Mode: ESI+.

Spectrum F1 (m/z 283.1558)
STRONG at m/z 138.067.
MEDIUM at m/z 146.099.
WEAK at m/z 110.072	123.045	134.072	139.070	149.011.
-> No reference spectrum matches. Tentative formulas, best first: C16H19N4O+ (57% of fragment height). Fragments with one fitting formula: 138.067 C6H8N3O+, 123.045 C7H7O2+, 110.072 C5H8N3+. RT 4.7 min.

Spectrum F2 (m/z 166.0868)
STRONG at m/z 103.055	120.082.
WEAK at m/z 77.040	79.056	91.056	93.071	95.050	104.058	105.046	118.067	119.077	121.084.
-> Ion formula C9H12NO2+; adduct and structure open. This scan alone may not settle the call. RT 0.5 min.

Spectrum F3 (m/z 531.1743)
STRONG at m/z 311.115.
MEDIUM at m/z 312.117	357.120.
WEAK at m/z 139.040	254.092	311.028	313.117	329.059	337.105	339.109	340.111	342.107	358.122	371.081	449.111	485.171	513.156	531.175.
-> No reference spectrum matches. Tentative formulas, best first: C25H31N4O5S2+ (93% of fragment height). RT 3.5 min.

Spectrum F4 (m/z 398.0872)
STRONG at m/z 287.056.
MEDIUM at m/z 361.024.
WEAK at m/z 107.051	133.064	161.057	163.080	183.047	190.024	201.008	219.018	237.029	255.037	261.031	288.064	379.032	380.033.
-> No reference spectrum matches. Tentative formulas, best first: C17H16F3N3O3P+ (80% of fragment height). RT 3.9 min.

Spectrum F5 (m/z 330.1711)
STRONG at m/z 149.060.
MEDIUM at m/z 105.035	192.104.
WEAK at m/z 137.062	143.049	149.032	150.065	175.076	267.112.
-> Tentative composition C19H24NO4+. RT 3.5 min.

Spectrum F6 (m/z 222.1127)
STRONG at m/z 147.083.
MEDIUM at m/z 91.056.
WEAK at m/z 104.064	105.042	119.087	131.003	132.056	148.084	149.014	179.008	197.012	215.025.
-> Ion formula C12H16NO3+; adduct and structure open. Some main peaks are unassigned, so the spectrum may be mixed. RT 4.7 min.

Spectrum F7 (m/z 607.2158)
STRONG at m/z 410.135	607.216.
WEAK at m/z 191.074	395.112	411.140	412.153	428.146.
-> Likely formula C31H36O11 ([M+Na]+, ion C31H36NaO11+). Class: Furanoid lignans. RT 4.9 min.
Chance of each structure for C31H36O11 [M+Na]+: buddlenol B, COc1cc(C(O)C(CO)Oc2c(OC)cc(C3Oc4c(OC)cc(C=CCO)cc4C3CO)cc2OC)ccc1O, p=0.25 | Hedyotol C, COc1cc(C(O)C(CO)Oc2c(OC)cc(C3OCC4C(c5ccc(O)c(OC)c5)OCC34)cc2OC)ccc1O, p=0.23 | something else, p=0.52

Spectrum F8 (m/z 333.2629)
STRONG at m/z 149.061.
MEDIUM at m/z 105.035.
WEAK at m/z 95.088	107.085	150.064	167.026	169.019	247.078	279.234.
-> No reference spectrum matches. Tentative formulas, best first: C18H37O5+ (34% of fragment height). RT 5.2 min.

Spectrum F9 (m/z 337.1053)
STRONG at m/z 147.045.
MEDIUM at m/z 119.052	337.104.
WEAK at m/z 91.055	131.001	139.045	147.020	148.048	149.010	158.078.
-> Likely Diethylene glycol dibenzoate, O=C(OCCOCCOC(=O)c1ccccc1)c1ccccc1 (C18H18O5, [M+Na]+). This ion alone may not settle the call. RT 1.5 min.

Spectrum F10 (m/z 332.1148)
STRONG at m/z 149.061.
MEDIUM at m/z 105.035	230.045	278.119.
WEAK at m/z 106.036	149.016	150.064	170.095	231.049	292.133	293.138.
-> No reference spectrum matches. Tentative formulas, best first: C17H18NO6+ (56% of fragment height). RT 4.6 min.

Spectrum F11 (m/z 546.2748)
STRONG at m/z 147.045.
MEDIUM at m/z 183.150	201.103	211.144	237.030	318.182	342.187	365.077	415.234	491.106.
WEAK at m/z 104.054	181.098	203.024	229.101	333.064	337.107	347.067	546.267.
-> Fragment formulas: 318.182 C17H24N3O3+, 201.103 C12H13N2O+, 183.150 C10H19N2O+, 147.045 C9H7O2+. Tentative composition C27H40N5O5S+. RT 4.4 min.
Chance of each structure for C27H39N5O5S [M+H]+: CSCCC(N)C(=O)N1CCCC1C(=O)NC(CC(C)C)C(=O)NC(Cc1c[nH]c2ccccc12)C(=O)O (in silico), p=0.10 | something else, p=0.90

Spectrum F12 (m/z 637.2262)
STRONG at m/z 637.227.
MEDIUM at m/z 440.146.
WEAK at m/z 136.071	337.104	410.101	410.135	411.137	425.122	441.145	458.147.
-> Tentatively COc1ccc(C(O)C(CO)Oc2c(OC)cc(C3OCC4C(c5cc(OC)c(O)c(OC)c5)OCC34)cc2OC)cc1O or a related isomer (C32H38O12, [M+Na]+). RT 4.8 min.
Chance of each structure for C32H38O12 [M+Na]+: buddlenol C, COc1cc(C(O)C(CO)Oc2c(OC)cc(C3OCC4C(c5cc(OC)c(O)c(OC)c5)OCC34)cc2OC)ccc1O, p=0.30 | COc1cc(C(O)C(OC)Oc2c(OC)cc(C3OCC4C(c5cc(OC)c(O)c(OC)c5)OCC34)cc2OC)ccc1O, p=0.11 | COc1cc(C2OCC3C(c4cc(OC)c(OC(CO)C(O)c5cccc(O)c5OC)c(OC)c4)OCC23)cc(OC)c1O, p=0.07 | COc1ccc(C(O)C(CO)Oc2c(OC)cc(C3OCC4C(c5cc(OC)c(O)c(OC)c5)OCC34)cc2OC)cc1O, p=0.07 | COc1cc(C(O)C(CO)Oc2c(OC)cc(C3OC(c4cc(OC)c(O)c(OC)c4)C4COCC34)cc2OC)ccc1O, p=0.03 | something else, p=0.42

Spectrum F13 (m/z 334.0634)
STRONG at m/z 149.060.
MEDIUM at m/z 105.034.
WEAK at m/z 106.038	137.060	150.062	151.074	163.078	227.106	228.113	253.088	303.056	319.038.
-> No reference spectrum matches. Formula: undetermined. RT 3.8 min.

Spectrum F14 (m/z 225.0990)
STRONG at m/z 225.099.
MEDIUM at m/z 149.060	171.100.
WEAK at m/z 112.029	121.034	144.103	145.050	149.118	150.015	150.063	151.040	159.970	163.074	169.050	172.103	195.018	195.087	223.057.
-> Ion formula C9H13N4O3+; adduct and structure open. This scan alone may not settle the call. RT 1.9 min.

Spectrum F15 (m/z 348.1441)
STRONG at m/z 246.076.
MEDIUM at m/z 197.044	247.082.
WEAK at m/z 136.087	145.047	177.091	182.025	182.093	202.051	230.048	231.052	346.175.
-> Tentatively Evoxine, COc1c2ccoc2nc2c(OC)c(OCC(O)C(C)(C)O)ccc12 or a related isomer (C18H21NO6, [M+H]+). RT 4.4 min.
Chance of each structure for C18H21NO6 [M+H]+: Evoxine, COc1c2ccoc2nc2c(OC)c(OCC(O)C(C)(C)O)ccc12, p=0.23 | COc1cc2nc3occc3c(OC)c2cc1OCC(O)C(C)(C)O, p=0.08 | COc1cc2c(OC)c3ccoc3nc2cc1OCC(O)C(C)(C)O, p=0.05 | something else, p=0.64

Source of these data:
Source given for the study: food metagenome
Mass spectrometer: maXis
Sample: extract: ethanol extraction; method: C18 RP-UHPLC, positive mode, Bruker maXis Impact
Data set: GFOP beverage
